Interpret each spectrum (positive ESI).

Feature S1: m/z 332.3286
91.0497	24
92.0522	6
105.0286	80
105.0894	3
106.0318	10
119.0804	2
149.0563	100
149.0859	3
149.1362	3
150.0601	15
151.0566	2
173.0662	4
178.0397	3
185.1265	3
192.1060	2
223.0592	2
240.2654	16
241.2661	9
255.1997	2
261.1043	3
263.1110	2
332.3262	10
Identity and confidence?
Ion formula probably C23H42N+. This scan alone may not settle the call. Much of the strong signal is not assigned to this ion. tR 452 s.

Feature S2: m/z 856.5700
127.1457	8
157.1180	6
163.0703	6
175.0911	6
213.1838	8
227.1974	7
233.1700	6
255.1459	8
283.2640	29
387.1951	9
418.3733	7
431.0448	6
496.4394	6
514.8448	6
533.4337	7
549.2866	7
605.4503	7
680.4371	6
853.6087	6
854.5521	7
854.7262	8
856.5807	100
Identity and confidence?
Ion formula probably C44H83NNaO13+. This ion alone may not settle the call. tR 569 s.

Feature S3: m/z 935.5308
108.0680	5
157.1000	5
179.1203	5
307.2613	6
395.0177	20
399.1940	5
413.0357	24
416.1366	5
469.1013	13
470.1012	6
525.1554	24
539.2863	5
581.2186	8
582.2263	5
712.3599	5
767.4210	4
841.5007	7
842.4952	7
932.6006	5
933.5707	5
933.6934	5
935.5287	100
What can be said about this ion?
Small ions: 157.1000 C12H13+. tR 627 s.

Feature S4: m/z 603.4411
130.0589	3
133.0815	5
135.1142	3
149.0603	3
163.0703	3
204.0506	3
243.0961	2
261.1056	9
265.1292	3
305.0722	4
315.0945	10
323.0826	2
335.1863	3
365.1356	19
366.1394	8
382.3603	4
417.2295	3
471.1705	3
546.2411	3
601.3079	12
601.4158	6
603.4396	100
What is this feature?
Ion formula probably C31H64NaO9+. This ion alone may not settle the call. tR 521 s.

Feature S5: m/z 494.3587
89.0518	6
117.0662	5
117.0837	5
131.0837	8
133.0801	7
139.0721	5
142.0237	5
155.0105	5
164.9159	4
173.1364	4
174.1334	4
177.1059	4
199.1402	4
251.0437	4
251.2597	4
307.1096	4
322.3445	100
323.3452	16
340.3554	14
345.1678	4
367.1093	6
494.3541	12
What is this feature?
Probably LPE O-20:1, C25H52NO6P, as [M+H]+. tR 494 s.
Fragment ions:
  494.3541: C25H53NO6P+ (precursor)
  340.3554: C22H46NO+
  322.3445: C22H44N+
  155.0105: C3H8O5P+

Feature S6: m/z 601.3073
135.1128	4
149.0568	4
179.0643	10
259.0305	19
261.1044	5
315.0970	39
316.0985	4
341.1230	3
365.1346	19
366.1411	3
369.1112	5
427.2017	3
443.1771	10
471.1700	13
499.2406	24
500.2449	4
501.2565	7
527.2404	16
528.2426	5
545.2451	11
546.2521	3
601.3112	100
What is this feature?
Likely formula C28H51O10P ([M+Na]+, ion C28H51NaO10P+). tR 507 s.
Fragment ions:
  601.3112: C28H51NaO10P+ (precursor)
  545.2451: C24H43NaO10P+ (C4H8 lost)
  501.2565: C23H43NaO8P+
  499.2406: C23H41NaO8P+
  443.1771: C19H33NaO8P+
  365.1346: C15H26O8P+
  149.0568: C7H10NaO2+

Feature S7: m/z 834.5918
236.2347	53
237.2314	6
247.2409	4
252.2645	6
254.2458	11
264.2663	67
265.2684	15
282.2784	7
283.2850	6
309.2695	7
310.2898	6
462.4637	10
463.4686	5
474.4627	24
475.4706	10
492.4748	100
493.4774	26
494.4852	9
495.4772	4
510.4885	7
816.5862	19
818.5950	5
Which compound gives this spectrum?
Composition C44H84NO13+; not identified further. This scan alone may not settle the call. tR 567 s.

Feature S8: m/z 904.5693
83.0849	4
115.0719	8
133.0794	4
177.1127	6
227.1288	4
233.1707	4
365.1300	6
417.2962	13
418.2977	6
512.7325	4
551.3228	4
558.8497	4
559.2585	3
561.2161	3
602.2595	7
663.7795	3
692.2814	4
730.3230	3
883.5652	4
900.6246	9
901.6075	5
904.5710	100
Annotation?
Small ions: 83.0849 C6H11+. tR 428 s.

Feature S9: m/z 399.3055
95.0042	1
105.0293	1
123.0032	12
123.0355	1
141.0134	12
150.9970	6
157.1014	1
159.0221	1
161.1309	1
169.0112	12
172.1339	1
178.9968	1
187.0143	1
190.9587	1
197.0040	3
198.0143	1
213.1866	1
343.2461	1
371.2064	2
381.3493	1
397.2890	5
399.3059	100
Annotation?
Small ions: 157.1014 C12H13+. tR 451 s.

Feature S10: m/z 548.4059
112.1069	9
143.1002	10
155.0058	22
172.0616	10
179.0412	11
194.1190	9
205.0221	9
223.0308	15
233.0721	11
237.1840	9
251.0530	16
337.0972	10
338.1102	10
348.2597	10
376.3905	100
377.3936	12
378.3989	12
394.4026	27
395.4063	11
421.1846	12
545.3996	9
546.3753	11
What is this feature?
Ion formula probably C29H59NO6P+. This scan alone may not settle the call. tR 547 s.

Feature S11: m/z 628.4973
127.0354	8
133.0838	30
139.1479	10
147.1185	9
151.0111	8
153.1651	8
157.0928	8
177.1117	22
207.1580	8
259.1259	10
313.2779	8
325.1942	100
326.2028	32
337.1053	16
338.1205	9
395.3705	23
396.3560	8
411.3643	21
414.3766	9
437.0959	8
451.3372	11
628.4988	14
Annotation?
Ion formula probably C32H70NO10+. This scan alone may not settle the call. tR 497 s.

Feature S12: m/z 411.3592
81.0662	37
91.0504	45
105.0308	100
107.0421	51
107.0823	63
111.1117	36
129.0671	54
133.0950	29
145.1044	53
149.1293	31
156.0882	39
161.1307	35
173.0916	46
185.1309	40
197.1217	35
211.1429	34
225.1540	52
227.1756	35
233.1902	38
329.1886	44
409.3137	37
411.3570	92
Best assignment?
Ion formula probably C27H48NaO+. tR 497 s.

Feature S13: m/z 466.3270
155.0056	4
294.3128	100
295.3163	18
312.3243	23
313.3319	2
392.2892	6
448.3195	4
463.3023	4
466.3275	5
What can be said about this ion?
Ion formula probably C23H49NO6P+. This spectrum alone may not be enough to confirm it. tR 450 s.

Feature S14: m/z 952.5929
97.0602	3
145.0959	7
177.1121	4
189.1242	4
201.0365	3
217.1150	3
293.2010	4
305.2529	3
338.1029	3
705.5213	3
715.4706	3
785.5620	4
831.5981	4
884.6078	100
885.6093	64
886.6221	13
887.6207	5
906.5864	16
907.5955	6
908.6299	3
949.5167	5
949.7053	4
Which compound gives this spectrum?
Precursor loses CH2O2 to 906.5864. Small ions: 145.0959 C6H13N2O2+. tR 615 s.

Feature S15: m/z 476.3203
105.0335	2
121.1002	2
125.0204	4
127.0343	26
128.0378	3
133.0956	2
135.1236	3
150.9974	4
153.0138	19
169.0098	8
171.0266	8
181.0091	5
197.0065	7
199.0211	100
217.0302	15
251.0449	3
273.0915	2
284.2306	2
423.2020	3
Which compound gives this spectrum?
Ion formula probably C24H46NO8+. This ion alone may not settle the call. Much of the strong signal is not assigned to this ion. tR 515 s.

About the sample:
Sample origin: Homo sapiens
Mass spectrometer: maXis
Study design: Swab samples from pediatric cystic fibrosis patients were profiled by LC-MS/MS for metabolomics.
Clinical group: pediatric cystic fibrosis
Method: maXis LC-MS/MS
Dataset: Pediatric CF samples
